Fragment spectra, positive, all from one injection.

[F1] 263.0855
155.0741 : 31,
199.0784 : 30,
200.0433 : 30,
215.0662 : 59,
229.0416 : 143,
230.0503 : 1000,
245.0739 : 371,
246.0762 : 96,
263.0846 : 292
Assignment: C13H15N2O2S+; most likely C13H14N2O2S as [M+H]+. No structure assigned. Confidence 0.89. Eluted at 11.8 min.
Annotated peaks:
- 229.0416: C12H9N2OS+
- 245.0739: C13H13N2OS+
- 263.0846: C13H15N2O2S+ (precursor)
Ranked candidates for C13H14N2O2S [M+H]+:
- 0.46 COc1cc(-c2ccccn2)nc(CO)c1SC
- 0.54 something else

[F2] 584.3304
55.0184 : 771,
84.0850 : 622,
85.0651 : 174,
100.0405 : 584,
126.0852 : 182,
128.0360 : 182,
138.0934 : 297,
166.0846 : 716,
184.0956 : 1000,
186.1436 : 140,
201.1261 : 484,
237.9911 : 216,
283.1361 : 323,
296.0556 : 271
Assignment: Small ions: 100.0405 C4H6NO2+, 55.0184 C3H3O+. Eluted at 13.2 min.

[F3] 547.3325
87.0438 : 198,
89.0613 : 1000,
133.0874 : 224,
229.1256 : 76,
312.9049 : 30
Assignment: Likely dodecaethylene glycol, OCCOCCOCCOCCOCCOCCOCCOCCOCCOCCOCCOCCO (C24H50O13, [M+H]+). Likely class: Organooxygen compounds. Confidence 0.82. Eluted at 12.6 min.
Annotated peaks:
- 87.0438: C4H7O2+
- 89.0613: C4H9O2+ from *CCOCCO
- 133.0874: C6H13O3+ from *CCOCCOCCO
Ranked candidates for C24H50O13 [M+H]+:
- 0.82 dodecaethylene glycol, OCCOCCOCCOCCOCCOCCOCCOCCOCCOCCOCCOCCO
- 0.18 something else

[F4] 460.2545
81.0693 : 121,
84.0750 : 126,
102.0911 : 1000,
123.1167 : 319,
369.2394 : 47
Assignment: Ranked ion formulas (unconfirmed): C22H38NO9+, score 0.16. Eluted at 13.4 min.

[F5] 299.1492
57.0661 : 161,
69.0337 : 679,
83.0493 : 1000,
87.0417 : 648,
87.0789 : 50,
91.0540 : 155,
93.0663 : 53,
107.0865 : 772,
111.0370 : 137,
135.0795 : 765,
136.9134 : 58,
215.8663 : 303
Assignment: Tentative composition C15H23O6+. Confidence 0.85. Eluted at 12.6 min.
Annotated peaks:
- 69.0337: C4H5O+
- 83.0493: C5H7O+
- 87.0789: C5H11O+
- 91.0540: C7H7+
- 107.0865: C8H11+
- 135.0795: C9H11O+

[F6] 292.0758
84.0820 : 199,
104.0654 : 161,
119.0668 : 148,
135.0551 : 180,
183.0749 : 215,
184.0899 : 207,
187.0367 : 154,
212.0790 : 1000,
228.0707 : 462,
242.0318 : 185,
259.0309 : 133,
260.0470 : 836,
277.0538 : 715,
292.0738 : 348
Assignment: [M+H]+ of C13H13N3O3S; a weak lead is Pyrisulfoxin A, COc1cc(-c2ccccn2)nc(C=NO)c1[S+](C)[O-] or something close to it. Confidence 0.52. Eluted at 13.5 min.
Annotated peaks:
- 84.0820: C5H10N+
- 135.0551: C7H7N2O+
- 183.0749: C8H11N2O3+
- 212.0790: C12H10N3O+
- 260.0470: C12H10N3O2S+
- 292.0738: C13H14N3O3S+ (precursor)
Ranked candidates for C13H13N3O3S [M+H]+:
- 0.40 Pyrisulfoxin A, COc1cc(-c2ccccn2)nc(C=NO)c1[S+](C)[O-]
- 0.05 COSc1c(OC)cc(-c2ccccn2)nc1C=NO
- 0.55 something else

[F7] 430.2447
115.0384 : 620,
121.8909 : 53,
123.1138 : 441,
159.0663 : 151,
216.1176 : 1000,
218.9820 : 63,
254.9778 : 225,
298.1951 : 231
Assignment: Composition C21H36NO8+; not identified further. A better scan would help confirm this. Much of the strong signal is not assigned to this ion. Eluted at 13.0 min.

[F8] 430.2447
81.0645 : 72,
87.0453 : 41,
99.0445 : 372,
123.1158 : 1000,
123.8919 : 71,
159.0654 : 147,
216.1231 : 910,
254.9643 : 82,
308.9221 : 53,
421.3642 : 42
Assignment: [M+H]+ of C21H35NO8; best candidate, uncertain: COC(=O)CCC(=O)OCCN1C(C)(C)CC(OC(=O)CCC(=O)OC)CC1(C)C. A better scan would help confirm this. Confidence 0.59. Eluted at 13.0 min.
Annotated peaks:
- 87.0453: C4H7O2+
- 99.0445: C5H7O2+
- 123.1158: C9H15+
- 159.0654: C7H11O4+
- 216.1231: C10H18NO4+
Ranked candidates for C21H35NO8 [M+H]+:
- 0.59 COC(=O)CCC(=O)OCCN1C(C)(C)CC(OC(=O)CCC(=O)OC)CC1(C)C
- 0.41 something else

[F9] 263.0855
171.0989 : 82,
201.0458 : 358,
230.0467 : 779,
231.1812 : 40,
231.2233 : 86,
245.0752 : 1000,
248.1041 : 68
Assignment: [M+H]+ of C13H14N2O2S; best candidate, uncertain: COc1cc(-c2ccccn2)nc(CO)c1SC. A better scan would help confirm this. Confidence 0.59. Eluted at 13.1 min.
Annotated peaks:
- 201.0458: C11H9N2S+
- 245.0752: C13H13N2OS+
Ranked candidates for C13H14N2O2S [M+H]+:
- 0.59 COc1cc(-c2ccccn2)nc(CO)c1SC
- 0.41 something else

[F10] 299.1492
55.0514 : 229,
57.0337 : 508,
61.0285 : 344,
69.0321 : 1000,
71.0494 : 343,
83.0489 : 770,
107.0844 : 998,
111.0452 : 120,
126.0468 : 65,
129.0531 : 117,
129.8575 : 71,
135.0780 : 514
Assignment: C15H23O6+; most likely C15H22O6 as [M+H]+. No structure assigned. Confidence 0.84. Eluted at 13.0 min.
Annotated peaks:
- 57.0337: C3H5O+
- 61.0285: C2H5O2+
- 69.0321: C4H5O+
- 71.0494: C4H7O+
- 83.0489: C5H7O+
- 107.0844: C8H11+
- 111.0452: C6H7O2+
- 129.0531: C6H9O3+

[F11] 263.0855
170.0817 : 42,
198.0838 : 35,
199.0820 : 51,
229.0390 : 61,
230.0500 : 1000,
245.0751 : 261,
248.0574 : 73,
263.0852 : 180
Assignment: C13H15N2O2S+; most likely C13H14N2O2S as [M+H]+. No structure assigned. Confidence 0.89. Eluted at 11.6 min.
Annotated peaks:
- 245.0751: C13H13N2OS+
- 263.0852: C13H15N2O2S+ (precursor)
Ranked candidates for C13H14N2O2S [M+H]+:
- 0.46 COc1cc(-c2ccccn2)nc(CO)c1SC
- 0.54 something else

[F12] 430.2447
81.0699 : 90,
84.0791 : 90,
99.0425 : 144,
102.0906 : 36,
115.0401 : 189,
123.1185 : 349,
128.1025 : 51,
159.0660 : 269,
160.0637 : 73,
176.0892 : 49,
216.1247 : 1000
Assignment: Likely COC(=O)CCC(=O)OCCN1C(C)(C)CC(OC(=O)CCC(=O)OC)CC1(C)C (C21H35NO8, [M+H]+). Likely class: Carboxylic acids and derivatives. Confidence 0.77. Eluted at 13.4 min.
Annotated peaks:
- 81.0699: C6H9+
- 84.0791: C5H10N+ tetrahydropyridinium (piperidine type)
- 99.0425: C5H7O2+
- 115.0401: C5H7O3+ from *C(=O)CCC(=O)OC
- 123.1185: C9H15+
- 159.0660: C7H11O4+ from *CCOC(=O)CCC(=O)OC
- 216.1247: C10H18NO4+
Ranked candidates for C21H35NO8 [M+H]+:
- 0.77 COC(=O)CCC(=O)OCCN1C(C)(C)CC(OC(=O)CCC(=O)OC)CC1(C)C
- 0.23 something else

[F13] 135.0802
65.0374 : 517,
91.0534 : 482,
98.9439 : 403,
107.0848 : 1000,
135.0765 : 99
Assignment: C9H11O+; most likely C9H10O as [M+H]+. No structure assigned. Confidence 0.80. Eluted at 13.1 min.
Annotated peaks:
- 65.0374: C5H5+
- 91.0534: C7H7+
- 107.0848: C8H11+
Ranked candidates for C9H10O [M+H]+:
- 0.23 2,4-Dimethylbenzaldehyde, Cc1ccc(C=O)c(C)c1
- 0.07 3,4-Dimethylbenzaldehyde, Cc1ccc(C=O)cc1C
- 0.04 3,5-Dimethylbenzaldehyde, Cc1cc(C)cc(C=O)c1
- 0.66 something else

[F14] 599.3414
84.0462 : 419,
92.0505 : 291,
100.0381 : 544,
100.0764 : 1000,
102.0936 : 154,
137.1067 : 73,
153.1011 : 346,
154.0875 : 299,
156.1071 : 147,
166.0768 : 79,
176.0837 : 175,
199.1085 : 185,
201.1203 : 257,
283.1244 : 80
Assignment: [M+H]+ of C27H46N6O9; a weak lead is O=C1CCC(=O)N(O)CC=CCCNC(=O)CCC(=O)N(O)CCCCCNC(=O)CCC(=O)N(O)CCCCCN1 or something close to it. Confidence 0.51. Eluted at 13.3 min.
Annotated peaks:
- 92.0505: C6H6N+
- 100.0381: C4H6NO2+
- 100.0764: C5H10NO+
- 137.1067: C8H13N2+
- 153.1011: C8H13N2O+
- 154.0875: C8H12NO2+
- 199.1085: C9H15N2O3+
Ranked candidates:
- 0.35 O=C1CCC(=O)N(O)CC=CCCNC(=O)CCC(=O)N(O)CCCCCNC(=O)CCC(=O)N(O)CCCCCN1 as [M+H]+
- 0.06 O=C1CCC(=O)N(O)CCCCCN(O)C(=O)CCC(=O)NCCCCCN(O)C(=O)CCC(=O)N(O)CCCCCN1 as [M+H-H2O]+
- 0.05 O=C1C=CC(=O)N(O)CCCCCNC(=O)CCC(=O)N(O)CCCCCNC(=O)CCC(=O)N(O)CCCCCN1 as [M+H]+ (in silico)
- 0.04 O=C1CCC(=O)N(O)C=CCCCNC(=O)CCC(=O)N(O)CCCCCNC(=O)CCC(=O)N(O)CCCCCN1 as [M+H]+ (in silico)
- 0.50 something else

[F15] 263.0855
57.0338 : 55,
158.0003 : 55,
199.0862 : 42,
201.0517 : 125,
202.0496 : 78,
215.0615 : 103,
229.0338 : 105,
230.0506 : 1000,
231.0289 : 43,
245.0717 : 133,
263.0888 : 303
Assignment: C13H15N2O2S+; most likely C13H14N2O2S as [M+H]+. No structure assigned. Confidence 0.86. Eluted at 12.9 min.
Annotated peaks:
- 57.0338: C3H5O+
- 199.0862: C12H11N2O+
- 215.0615: C12H11N2S+
- 245.0717: C13H13N2OS+
Ranked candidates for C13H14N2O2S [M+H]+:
- 0.46 COc1cc(-c2ccccn2)nc(CO)c1SC
- 0.54 something else

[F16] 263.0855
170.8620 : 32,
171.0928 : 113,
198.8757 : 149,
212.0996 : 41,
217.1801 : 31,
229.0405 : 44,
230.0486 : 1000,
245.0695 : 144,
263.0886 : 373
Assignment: C13H15N2O2S+; most likely C13H14N2O2S as [M+H]+. No structure assigned. Confidence 0.88. Eluted at 12.6 min.
Annotated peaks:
- 229.0405: C12H9N2OS+
Ranked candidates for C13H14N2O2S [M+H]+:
- 0.46 COc1cc(-c2ccccn2)nc(CO)c1SC
- 0.54 something else

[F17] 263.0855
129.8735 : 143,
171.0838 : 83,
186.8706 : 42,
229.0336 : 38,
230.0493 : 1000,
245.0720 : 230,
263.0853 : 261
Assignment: C13H15N2O2S+; most likely C13H14N2O2S as [M+H]+. No structure assigned. Confidence 0.88. Eluted at 12.4 min.
Annotated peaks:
- 245.0720: C13H13N2OS+
- 263.0853: C13H15N2O2S+ (precursor)
Ranked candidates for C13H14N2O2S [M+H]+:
- 0.46 COc1cc(-c2ccccn2)nc(CO)c1SC
- 0.54 something else

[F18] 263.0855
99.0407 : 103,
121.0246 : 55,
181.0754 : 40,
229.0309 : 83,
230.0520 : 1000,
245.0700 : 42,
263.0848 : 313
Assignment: C13H15N2O2S+; most likely C13H14N2O2S as [M+H]+. No structure assigned. Confidence 0.87. Eluted at 12.9 min.
Annotated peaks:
- 181.0754: C12H9N2+
- 263.0848: C13H15N2O2S+ (precursor)
Ranked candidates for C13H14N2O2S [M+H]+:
- 0.46 COc1cc(-c2ccccn2)nc(CO)c1SC
- 0.54 something else

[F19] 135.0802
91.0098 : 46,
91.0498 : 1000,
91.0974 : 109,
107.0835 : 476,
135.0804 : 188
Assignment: Composition C9H11O+; not identified further. A better scan would help confirm this. Much of the strong signal is not assigned to this ion. Eluted at 12.7 min.

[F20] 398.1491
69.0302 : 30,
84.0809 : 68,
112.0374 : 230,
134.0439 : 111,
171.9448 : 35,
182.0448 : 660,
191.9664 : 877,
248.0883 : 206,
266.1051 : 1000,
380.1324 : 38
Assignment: [M+H]+ of C16H23N5O5S; best candidate, uncertain: 2-Methylthioribosyl-trans-zeatin, CSc1nc(NCC=C(C)CO)c2ncn(C3OC(CO)C(O)C3O)c2n1. A better scan would help confirm this. Confidence 0.65. Eluted at 13.4 min.
Annotated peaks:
- 84.0809: C5H10N+
- 134.0439: C4H8NO4+
Ranked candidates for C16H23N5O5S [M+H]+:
- 0.65 2-Methylthioribosyl-trans-zeatin, CSc1nc(NCC=C(C)CO)c2ncn(C3OC(CO)C(O)C3O)c2n1
- 0.35 something else

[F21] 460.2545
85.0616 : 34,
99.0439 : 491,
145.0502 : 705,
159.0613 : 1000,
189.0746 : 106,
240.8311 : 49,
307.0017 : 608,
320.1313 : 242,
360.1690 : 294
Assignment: C22H38NO9+; most likely C22H37NO9 as [M+H]+. No structure assigned. A better scan would help confirm this. Confidence 0.74. Eluted at 12.1 min.
Annotated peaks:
- 99.0439: C5H7O2+
- 145.0502: C6H9O4+
- 189.0746: C8H13O5+
- 320.1313: C13H22NO8+
- 360.1690: C16H26NO8+
Ranked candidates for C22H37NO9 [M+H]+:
- 0.13 COC(=O)CCC(=O)OCCOC(=O)CCC(=O)OCCN1C(C)(C)CC(O)CC1(C)C (in silico)
- 0.87 something else

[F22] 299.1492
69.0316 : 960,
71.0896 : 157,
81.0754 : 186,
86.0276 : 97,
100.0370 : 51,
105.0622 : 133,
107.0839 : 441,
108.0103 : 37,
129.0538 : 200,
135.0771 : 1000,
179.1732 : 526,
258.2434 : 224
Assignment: Composition C15H23O6+; not identified further. A better scan would help confirm this. Much of the strong signal is not assigned to this ion. Eluted at 13.4 min.

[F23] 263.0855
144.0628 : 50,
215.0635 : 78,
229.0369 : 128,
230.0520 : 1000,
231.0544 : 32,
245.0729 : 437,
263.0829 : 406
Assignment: C13H15N2O2S+; most likely C13H14N2O2S as [M+H]+. No structure assigned. Confidence 0.89. Eluted at 11.8 min.
Annotated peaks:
- 215.0635: C12H11N2S+
- 245.0729: C13H13N2OS+
- 263.0829: C13H15N2O2S+ (precursor)
Ranked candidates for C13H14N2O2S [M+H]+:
- 0.46 COc1cc(-c2ccccn2)nc(CO)c1SC
- 0.54 something else

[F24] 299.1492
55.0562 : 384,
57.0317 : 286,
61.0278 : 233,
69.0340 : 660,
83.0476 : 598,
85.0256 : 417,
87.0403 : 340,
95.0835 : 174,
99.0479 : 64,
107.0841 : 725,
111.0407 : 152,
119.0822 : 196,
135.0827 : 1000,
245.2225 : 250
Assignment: Composition C15H23O6+; not identified further. A better scan would help confirm this. Much of the strong signal is not assigned to this ion. Eluted at 13.0 min.

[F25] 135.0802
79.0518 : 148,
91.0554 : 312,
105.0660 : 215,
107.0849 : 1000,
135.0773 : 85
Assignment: C9H11O+; most likely C9H10O as [M+H]+. No structure assigned. Likely class: Benzene and substituted derivatives. Confidence 0.88. Eluted at 12.9 min.
Annotated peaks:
- 91.0554: C7H7+
- 107.0849: C8H11+
Ranked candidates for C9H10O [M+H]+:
- 0.15 3,4-Dimethylbenzaldehyde, Cc1ccc(C=O)cc1C
- 0.07 2,4-Dimethylbenzaldehyde, Cc1ccc(C=O)c(C)c1
- 0.04 3,5-Dimethylbenzaldehyde, Cc1cc(C)cc(C=O)c1
- 0.74 something else

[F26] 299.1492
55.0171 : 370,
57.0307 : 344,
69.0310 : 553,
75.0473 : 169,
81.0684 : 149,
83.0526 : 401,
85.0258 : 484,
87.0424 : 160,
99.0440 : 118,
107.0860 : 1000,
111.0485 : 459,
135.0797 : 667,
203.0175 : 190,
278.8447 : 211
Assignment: Composition C15H23O6+; not identified further. A better scan would help confirm this. Much of the strong signal is not assigned to this ion. Eluted at 12.8 min.

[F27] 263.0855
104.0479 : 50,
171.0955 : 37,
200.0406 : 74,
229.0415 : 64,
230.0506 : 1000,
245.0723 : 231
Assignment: C13H15N2O2S+; most likely C13H14N2O2S as [M+H]+. No structure assigned. Confidence 0.89. Eluted at 11.4 min.
Annotated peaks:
- 104.0479: C7H6N+
- 229.0415: C12H9N2OS+
- 245.0723: C13H13N2OS+
Ranked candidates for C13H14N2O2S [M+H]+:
- 0.46 COc1cc(-c2ccccn2)nc(CO)c1SC
- 0.54 something else

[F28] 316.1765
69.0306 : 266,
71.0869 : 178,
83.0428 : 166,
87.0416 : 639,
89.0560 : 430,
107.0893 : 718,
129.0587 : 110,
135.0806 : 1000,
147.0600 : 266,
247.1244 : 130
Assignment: Tentative composition C15H26NO6+. This ion alone may not settle the call. Much of the strong signal is not assigned to this ion. Eluted at 13.0 min.

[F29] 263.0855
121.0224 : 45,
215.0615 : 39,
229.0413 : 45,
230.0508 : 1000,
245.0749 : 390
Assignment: C13H15N2O2S+; most likely C13H14N2O2S as [M+H]+. No structure assigned. Confidence 0.90. Eluted at 12.2 min.
Annotated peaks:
- 229.0413: C12H9N2OS+
- 245.0749: C13H13N2OS+
Ranked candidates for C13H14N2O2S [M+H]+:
- 0.46 COc1cc(-c2ccccn2)nc(CO)c1SC
- 0.54 something else

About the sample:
Organism or sample type: Nocardia sp.
Acquired on: 6530A Q-TOF LC/MS
Study design: Extracts of environmental Streptomyces and Nocardia actinobacterial isolates from Mexico were profiled by LC-MS/MS for natural products discovery. The design is a survey of isolates without treatment groups.
Preparation in this study: Bacterial extracts at 300 ng/uL, 2 uL injection, reverse phase C18 LC, positive electrospray ionization on an Agilent 6530A Q-TOF.
This injection: latitude and longitude as deposited: 26.59 N, 102.03 W; strain: CC227C
Data set: Mexican Actinobacterial Isolates
